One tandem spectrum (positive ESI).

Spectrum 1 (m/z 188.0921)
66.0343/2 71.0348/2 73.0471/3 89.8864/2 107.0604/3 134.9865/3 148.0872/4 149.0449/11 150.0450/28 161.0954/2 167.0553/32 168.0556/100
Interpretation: Likely siloxane background ion. This scan alone may not settle the call. Retention 849 s.

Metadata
MS platform: Q Exactive HF
Preparation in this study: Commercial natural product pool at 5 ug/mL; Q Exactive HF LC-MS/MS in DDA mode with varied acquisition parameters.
Material: commercial natural products pool
Dose: 5 ug/mL
Method: DDA, isotope exclusion off
Study: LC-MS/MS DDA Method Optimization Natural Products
Keywords: Natural compounds, Parameters, DDA
